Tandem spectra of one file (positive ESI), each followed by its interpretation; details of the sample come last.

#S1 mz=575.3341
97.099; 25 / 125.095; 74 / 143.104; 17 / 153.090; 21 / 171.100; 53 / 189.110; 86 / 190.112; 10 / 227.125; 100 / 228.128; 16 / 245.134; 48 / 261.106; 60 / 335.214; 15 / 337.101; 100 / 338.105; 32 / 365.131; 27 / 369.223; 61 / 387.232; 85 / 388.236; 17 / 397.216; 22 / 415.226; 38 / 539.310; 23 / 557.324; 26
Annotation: Losses from the precursor: H2O to 557.324, 2 H2O to 539.310. RT = 343 s

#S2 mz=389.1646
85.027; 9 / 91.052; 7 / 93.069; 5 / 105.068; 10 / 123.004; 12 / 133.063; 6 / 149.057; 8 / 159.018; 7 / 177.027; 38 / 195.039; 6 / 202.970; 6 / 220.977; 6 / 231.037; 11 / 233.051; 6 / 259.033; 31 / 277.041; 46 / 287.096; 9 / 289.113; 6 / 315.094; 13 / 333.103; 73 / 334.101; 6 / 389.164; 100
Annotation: Losses from the precursor: C4H8 to 333.103. RT = 344 s

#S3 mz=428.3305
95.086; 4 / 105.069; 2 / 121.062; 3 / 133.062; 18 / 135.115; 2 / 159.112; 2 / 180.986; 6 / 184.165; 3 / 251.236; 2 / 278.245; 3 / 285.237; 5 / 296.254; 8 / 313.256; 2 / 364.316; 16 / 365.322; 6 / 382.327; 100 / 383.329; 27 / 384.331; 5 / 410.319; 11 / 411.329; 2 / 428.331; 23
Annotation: Losses from the precursor: H2O to 410.319, CH2O2 to 382.327, CH2O2 + H2O to 364.316. Candidate ion formulas, none certain: C26H42N3O2+ 0.44. RT = 345 s

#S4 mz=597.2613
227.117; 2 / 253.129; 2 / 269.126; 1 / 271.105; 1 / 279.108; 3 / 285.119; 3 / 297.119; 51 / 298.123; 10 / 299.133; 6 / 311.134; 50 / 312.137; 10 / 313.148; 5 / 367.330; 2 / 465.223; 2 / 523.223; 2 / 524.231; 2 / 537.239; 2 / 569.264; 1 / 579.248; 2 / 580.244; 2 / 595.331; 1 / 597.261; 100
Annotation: Candidate ion formulas, none certain: C35H37N2O7+ 0.18. RT = 351 s

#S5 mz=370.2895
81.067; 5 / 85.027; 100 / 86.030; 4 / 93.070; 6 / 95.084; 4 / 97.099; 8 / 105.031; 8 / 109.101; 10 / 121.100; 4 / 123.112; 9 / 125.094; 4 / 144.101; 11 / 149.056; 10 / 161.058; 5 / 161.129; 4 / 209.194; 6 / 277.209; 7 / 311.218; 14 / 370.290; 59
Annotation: Losses from the precursor: C3H9N to 311.218. Candidate ion formulas, none certain: C20H40N3OS+ 0.10. RT = 358 s

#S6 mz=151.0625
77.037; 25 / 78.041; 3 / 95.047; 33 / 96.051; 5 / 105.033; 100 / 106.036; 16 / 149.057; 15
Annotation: C6H7N4O+; most likely C6H6N4O as [M+H]+. No structure assigned. This scan alone may not settle the call. RT = 361 s

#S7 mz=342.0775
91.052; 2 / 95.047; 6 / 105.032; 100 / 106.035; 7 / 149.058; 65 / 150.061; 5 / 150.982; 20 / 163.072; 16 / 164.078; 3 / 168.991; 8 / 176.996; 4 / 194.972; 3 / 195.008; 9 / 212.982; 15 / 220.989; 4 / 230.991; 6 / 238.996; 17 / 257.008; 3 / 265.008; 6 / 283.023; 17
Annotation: Reads as calcium adduct ion (CaC17H19N2OCl+). RT = 362 s

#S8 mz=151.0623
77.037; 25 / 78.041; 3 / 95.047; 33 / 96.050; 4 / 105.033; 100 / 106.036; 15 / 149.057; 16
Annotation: C6H7N4O+; most likely C6H6N4O as [M+H]+. No structure assigned. This scan alone may not settle the call. RT = 365 s

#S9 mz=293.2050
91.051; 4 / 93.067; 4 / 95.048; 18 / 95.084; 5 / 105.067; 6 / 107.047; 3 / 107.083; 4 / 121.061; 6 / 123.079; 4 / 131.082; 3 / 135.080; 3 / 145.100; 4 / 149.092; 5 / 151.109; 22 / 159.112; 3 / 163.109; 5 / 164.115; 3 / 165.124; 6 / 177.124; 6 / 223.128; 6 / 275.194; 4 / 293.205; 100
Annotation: Losses from the precursor: H2O to 275.194. RT = 374 s

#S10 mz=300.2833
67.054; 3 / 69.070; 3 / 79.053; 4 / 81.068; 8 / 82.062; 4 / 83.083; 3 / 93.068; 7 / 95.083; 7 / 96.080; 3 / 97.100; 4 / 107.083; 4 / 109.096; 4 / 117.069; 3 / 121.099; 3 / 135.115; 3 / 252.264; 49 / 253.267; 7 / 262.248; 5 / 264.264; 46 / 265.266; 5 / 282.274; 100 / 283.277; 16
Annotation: Losses from the precursor: H2O to 282.274, 2 H2O to 264.264. RT = 375 s

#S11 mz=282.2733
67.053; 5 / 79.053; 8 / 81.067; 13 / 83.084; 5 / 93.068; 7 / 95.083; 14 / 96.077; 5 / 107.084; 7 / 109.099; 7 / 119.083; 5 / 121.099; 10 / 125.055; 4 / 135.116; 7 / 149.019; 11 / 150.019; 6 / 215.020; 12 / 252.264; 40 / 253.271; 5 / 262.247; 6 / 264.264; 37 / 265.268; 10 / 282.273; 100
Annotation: Losses from the precursor: H2O to 264.264, CH2O to 252.264. RT = 377 s

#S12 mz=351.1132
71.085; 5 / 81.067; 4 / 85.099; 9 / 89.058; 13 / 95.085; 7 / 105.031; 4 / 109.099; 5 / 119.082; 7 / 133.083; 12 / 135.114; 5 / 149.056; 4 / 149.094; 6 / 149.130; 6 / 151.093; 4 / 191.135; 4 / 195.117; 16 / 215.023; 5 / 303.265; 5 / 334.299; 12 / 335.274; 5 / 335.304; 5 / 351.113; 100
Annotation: Low-mass fragments fit 89.058 C4H9O2+, 71.085 C5H11+. RT = 381 s

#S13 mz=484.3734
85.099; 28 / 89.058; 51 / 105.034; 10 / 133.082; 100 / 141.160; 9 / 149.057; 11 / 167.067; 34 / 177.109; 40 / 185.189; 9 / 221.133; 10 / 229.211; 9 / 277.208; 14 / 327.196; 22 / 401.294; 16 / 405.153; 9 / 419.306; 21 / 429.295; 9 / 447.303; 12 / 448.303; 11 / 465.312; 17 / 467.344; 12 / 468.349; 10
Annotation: Losses from the precursor: NH3 to 467.344. RT = 384 s

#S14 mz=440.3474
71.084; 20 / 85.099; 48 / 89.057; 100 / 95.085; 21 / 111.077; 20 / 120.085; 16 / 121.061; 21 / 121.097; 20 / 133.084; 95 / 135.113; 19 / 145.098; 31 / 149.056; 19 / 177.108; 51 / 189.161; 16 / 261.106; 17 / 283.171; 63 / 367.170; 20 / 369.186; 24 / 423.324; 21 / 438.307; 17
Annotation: Losses from the precursor: NH3 to 423.324. Low-mass fragments fit 71.084 C5H11+. RT = 384 s

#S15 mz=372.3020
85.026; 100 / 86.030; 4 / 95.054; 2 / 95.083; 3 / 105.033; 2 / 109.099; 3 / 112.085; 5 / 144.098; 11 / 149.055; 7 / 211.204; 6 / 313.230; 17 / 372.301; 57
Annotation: Losses from the precursor: C3H9N to 313.230. Candidate ion formulas, none certain: C23H38N3O+ 0.19. RT = 385 s

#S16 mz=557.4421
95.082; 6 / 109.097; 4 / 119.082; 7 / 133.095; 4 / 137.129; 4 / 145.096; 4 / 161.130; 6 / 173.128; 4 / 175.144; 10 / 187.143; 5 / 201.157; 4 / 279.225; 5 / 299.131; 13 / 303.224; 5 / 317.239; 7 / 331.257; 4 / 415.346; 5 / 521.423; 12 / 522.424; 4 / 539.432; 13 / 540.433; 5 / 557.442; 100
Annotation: Losses from the precursor: H2O to 539.432, 2 H2O to 521.423. Low-mass fragments fit 145.096 C6H13N2O2+. RT = 393 s

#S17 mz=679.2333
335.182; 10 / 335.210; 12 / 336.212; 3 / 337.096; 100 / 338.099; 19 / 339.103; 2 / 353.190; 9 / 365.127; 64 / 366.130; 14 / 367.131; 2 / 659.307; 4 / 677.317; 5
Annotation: Candidate ion formulas, none certain: C43H35O8+ 0.14. RT = 394 s

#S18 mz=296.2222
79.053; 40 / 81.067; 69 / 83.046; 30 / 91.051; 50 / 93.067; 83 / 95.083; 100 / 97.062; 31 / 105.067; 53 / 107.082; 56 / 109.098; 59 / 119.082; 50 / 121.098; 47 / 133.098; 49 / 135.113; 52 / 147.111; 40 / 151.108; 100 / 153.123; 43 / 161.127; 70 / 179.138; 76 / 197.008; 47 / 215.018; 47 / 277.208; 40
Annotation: Ion formula C17H30NO3+; adduct and structure open. Much of the strong signal is not assigned to this ion. RT = 404 s

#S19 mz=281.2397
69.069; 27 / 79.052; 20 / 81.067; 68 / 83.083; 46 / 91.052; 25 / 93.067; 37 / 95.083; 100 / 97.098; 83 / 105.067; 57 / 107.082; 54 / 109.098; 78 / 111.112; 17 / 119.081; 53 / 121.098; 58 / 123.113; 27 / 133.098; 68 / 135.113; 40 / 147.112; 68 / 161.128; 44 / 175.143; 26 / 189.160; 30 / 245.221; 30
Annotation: Low-mass fragments fit 69.069 C5H9+. RT = 405 s

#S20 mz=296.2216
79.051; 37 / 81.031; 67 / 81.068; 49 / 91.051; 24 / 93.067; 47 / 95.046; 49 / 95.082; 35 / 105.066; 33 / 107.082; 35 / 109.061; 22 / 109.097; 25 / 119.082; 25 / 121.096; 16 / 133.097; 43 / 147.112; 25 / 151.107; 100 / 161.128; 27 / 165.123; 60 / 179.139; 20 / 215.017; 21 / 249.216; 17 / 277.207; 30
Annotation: Ion formula C17H30NO3+; adduct and structure open. This scan alone may not settle the call. Much of the strong signal is not assigned to this ion. RT = 407 s

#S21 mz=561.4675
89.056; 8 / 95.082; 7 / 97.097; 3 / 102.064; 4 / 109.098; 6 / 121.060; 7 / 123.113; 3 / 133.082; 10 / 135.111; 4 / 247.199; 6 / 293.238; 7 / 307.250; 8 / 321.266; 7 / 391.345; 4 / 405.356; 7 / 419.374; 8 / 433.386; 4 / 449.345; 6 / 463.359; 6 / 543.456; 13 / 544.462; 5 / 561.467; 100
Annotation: Losses from the precursor: H2O to 543.456. Low-mass fragments fit 135.111 C5H15N2O2+. RT = 410 s

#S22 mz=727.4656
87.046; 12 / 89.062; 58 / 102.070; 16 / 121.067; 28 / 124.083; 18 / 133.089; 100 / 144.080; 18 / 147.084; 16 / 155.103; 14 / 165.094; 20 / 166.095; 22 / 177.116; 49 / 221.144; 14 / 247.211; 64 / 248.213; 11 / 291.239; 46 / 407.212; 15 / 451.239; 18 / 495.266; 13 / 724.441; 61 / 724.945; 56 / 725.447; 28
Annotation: Ion formula probably C37H68NaO12+. Another ion of the same compound would help confirm this. RT = 416 s

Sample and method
Organism: Homo sapiens
Instrument: maXis
Preparation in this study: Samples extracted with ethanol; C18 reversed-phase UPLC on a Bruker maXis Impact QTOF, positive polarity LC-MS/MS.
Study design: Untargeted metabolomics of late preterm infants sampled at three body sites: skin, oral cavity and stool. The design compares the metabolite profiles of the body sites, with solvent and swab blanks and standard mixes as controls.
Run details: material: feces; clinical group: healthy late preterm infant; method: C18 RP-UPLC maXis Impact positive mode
